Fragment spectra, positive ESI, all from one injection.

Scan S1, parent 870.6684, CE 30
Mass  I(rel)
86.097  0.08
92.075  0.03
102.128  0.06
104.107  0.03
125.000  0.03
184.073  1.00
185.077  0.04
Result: Fragments with one fitting formula: 102.128 C6H16N+, 86.097 C5H12N+. Retention 612 s.

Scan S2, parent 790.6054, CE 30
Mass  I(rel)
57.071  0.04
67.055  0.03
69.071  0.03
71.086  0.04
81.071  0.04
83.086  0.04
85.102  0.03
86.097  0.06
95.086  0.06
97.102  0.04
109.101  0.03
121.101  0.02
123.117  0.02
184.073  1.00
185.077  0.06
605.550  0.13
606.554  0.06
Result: Fragments with one fitting formula: 95.086 C7H11+, 86.097 C5H12N+. Retention 577 s.

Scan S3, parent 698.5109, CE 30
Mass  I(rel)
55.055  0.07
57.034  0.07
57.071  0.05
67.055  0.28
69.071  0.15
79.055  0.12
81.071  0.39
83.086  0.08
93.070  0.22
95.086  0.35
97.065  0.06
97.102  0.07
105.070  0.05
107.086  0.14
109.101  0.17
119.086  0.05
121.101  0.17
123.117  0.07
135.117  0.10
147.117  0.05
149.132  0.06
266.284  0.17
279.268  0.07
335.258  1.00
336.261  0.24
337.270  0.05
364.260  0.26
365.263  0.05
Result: Composition C39H73NO7P+; not identified further. Retention 585 s.
Peaks: 55.055 C4H7+; 57.034 C3H5O+; 57.071 C4H9+; 67.055 C5H7+; 69.071 C5H9+; 79.055 C6H7+; 81.071 C6H9+; 83.086 C6H11+; 93.070 C7H9+; 95.086 C7H11+; 97.065 C6H9O+; 97.102 C7H13+; 105.070 C8H9+; 107.086 C8H11+; 109.101 C8H13+; 119.086 C9H11+; 121.101 C9H13+; 123.117 C9H15+; 135.117 C10H15+; 147.117 C11H15+; 149.132 C11H17+; 266.284 C18H36N+

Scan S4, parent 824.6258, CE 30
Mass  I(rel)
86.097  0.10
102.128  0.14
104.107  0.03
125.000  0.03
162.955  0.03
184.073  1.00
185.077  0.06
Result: Fragments with one fitting formula: 102.128 C6H16N+, 86.097 C5H12N+. Retention 582 s.

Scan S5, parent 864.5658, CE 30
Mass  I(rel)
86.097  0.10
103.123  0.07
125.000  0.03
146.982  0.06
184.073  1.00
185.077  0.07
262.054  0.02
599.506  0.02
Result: Fragments with one fitting formula: 103.123 C5H15N2+, 86.097 C5H12N+. Retention 598 s.

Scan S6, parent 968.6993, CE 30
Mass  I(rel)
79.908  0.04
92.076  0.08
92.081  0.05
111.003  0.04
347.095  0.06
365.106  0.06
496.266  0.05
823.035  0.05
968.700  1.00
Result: Composition C52H99NNaO13+; not identified further. This ion alone may not settle the call. Retention 625 s.

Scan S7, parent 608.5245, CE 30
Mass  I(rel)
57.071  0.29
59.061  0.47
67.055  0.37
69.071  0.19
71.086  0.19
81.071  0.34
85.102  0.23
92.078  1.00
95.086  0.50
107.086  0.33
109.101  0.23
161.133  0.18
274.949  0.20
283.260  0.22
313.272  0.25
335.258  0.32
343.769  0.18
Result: Tentative composition C37H70NO5+. Retention 612 s.
Peaks: 57.071 C4H9+; 67.055 C5H7+; 69.071 C5H9+; 71.086 C5H11+; 81.071 C6H9+; 85.102 C6H13+; 95.086 C7H11+; 107.086 C8H11+; 109.101 C8H13+; 161.133 C12H17+

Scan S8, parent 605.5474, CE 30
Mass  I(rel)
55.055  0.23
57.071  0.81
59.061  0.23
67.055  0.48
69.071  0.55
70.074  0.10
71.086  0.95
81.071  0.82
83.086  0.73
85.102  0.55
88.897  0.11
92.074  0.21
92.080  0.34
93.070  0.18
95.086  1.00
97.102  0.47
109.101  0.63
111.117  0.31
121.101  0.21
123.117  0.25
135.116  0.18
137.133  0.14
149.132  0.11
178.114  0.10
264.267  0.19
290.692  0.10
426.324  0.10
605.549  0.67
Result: Tentative formulas, best first: C37H74NaO4+ 0.13. Fragments with one fitting formula: 137.133 C10H17+, 123.117 C9H15+, 121.101 C9H13+, 111.117 C8H15+, 109.101 C8H13+, 97.102 C7H13+, 95.086 C7H11+, 93.070 C7H9+, 85.102 C6H13+, 83.086 C6H11+, 81.071 C6H9+, 71.086 C5H11+, 69.071 C5H9+, 67.055 C5H7+. Retention 619 s.

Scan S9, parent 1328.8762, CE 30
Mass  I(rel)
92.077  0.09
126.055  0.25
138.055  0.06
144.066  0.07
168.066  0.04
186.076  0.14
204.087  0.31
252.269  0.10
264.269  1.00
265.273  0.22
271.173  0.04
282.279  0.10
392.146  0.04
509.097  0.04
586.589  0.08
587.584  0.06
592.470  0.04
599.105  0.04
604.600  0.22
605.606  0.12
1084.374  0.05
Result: [M+NH4]+ of C66H122N2O23; a weak lead is CCCCCCCCCCCCCC=CC(O)C(COC1OC(CO)C(OC2OC(CO)C(O)C(OC3OC(CO)C(O)C(OC4OC(CO)C(O)C(O)C4O)C3NC(C)=O)C2O)C(O)C1O)NC(=O)CCCCCCCCCCCCCCCCCCCCC or something close to it. Retention 611 s.
Peaks: 126.055 C6H8NO2+; 138.055 C7H8NO2+; 144.066 C6H10NO3+; 168.066 C8H10NO3+; 204.087 C8H14NO5+; 252.269 C17H34N+; 264.269 C18H34N+

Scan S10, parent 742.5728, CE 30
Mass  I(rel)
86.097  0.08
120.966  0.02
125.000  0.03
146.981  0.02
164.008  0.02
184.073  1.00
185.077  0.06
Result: Likely the lipid PC O-34:3 (C42H80NO7P, [M+H]+). Retention 580 s.
Peaks: 86.097 C5H12N+; 184.073 C5H15NO4P+

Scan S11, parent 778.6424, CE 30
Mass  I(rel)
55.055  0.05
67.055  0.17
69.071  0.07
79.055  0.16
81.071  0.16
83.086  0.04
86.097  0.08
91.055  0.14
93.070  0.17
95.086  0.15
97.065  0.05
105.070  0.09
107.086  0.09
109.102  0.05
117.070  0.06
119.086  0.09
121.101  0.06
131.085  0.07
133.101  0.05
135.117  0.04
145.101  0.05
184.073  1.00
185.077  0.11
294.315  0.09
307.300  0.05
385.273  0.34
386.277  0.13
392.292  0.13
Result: Fragments with one fitting formula: 145.101 C11H13+, 133.101 C10H13+, 131.085 C10H11+, 121.101 C9H13+, 119.086 C9H11+, 117.070 C9H9+, 109.102 C8H13+, 107.086 C8H11+, 105.070 C8H9+, 95.086 C7H11+, 93.070 C7H9+, 91.055 C7H7+, 86.097 C5H12N+, 81.071 C6H9+, 79.055 C6H7+, 69.071 C5H9+. The spectrum may be mixed. Retention 611 s.

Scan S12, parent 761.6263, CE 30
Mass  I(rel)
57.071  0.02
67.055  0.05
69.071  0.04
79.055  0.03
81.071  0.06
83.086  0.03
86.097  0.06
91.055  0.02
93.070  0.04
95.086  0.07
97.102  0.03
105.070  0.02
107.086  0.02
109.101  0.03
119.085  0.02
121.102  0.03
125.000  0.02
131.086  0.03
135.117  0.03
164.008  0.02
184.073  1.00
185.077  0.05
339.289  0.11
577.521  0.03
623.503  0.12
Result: Fragments with one fitting formula: 95.086 C7H11+, 86.097 C5H12N+, 81.071 C6H9+, 67.055 C5H7+. Retention 571 s.

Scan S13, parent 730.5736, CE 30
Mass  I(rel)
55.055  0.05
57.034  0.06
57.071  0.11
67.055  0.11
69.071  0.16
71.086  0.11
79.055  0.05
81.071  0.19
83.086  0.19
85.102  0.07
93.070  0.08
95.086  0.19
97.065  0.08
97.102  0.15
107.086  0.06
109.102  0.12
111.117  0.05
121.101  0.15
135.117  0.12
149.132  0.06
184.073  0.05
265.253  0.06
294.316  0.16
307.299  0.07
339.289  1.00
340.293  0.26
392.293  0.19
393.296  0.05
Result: Composition C41H81NO7P+; not identified further. Retention 631 s.
Peaks: 55.055 C4H7+; 57.034 C3H5O+; 57.071 C4H9+; 67.055 C5H7+; 69.071 C5H9+; 71.086 C5H11+; 79.055 C6H7+; 81.071 C6H9+; 83.086 C6H11+; 85.102 C6H13+; 93.070 C7H9+; 95.086 C7H11+; 97.065 C6H9O+; 97.102 C7H13+; 107.086 C8H11+; 109.102 C8H13+; 111.117 C8H15+; 121.101 C9H13+; 135.117 C10H15+; 149.132 C11H17+; 184.073 C5H15NO4P+; 265.253 C18H33O+; 294.316 C20H40N+; 392.293 C20H43NO4P+

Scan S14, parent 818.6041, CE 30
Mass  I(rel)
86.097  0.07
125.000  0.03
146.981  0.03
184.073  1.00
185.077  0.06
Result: Likely formula C48H84NO7P ([M+H]+, ion C48H85NO7P+). Class: Glycerophospholipids. Retention 592 s.
Peaks: 86.097 C5H12N+; 184.073 C5H15NO4P+

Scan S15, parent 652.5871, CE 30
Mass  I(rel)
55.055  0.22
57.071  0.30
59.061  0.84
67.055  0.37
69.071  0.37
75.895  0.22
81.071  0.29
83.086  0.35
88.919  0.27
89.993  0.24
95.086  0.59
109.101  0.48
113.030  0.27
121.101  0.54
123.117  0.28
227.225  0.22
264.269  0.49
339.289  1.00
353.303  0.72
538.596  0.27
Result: Composition C40H78NO5+; not identified further. Retention 645 s.
Peaks: 55.055 C4H7+; 57.071 C4H9+; 67.055 C5H7+; 69.071 C5H9+; 81.071 C6H9+; 83.086 C6H11+; 95.086 C7H11+; 109.101 C8H13+; 121.101 C9H13+; 123.117 C9H15+; 264.269 C18H34N+

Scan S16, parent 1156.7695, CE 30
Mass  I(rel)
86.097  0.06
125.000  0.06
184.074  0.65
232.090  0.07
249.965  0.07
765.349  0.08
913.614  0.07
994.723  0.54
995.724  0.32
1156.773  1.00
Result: Mass differences fit C6H10O5 to 994.723. Fragments with one fitting formula: 86.097 C5H12N+. Retention 617 s.

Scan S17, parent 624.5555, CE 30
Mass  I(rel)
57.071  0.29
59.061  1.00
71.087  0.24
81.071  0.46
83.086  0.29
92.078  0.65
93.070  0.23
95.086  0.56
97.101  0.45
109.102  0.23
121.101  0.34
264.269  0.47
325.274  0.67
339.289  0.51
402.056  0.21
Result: Composition C38H74NO5+; not identified further. Retention 632 s.
Peaks: 57.071 C4H9+; 71.087 C5H11+; 81.071 C6H9+; 83.086 C6H11+; 93.070 C7H9+; 95.086 C7H11+; 97.101 C7H13+; 109.102 C8H13+; 121.101 C9H13+; 264.269 C18H34N+; 325.274 C20H37O3+

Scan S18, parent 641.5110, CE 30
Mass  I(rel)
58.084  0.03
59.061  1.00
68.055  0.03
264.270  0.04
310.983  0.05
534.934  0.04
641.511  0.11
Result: Composition C39H70NaO5+; not identified further. This ion alone may not settle the call. Much of the strong signal is not assigned to this ion. Retention 629 s.

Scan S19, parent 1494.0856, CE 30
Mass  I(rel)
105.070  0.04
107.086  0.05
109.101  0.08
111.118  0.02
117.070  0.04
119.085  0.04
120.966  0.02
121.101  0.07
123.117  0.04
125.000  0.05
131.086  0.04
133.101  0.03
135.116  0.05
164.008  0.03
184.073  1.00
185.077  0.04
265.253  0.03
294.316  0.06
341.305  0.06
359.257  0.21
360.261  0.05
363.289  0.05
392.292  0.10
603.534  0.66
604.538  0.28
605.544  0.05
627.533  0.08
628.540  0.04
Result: Fragments with one fitting formula: 121.101 C9H13+, 109.101 C8H13+. Retention 605 s.

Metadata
Organism or sample type: Homo sapiens
Acquired on: Thermo Q Exactive Orbitrap
Sample: material: cultured cells; genotype: IFITM3 overexpression; strain: THP1; group: THP1 Oe-IFITM3; chromatography: Reversed phase; ACQUITY UPLC HSS T3 (150 x 2.1mm,1.8um)
Study: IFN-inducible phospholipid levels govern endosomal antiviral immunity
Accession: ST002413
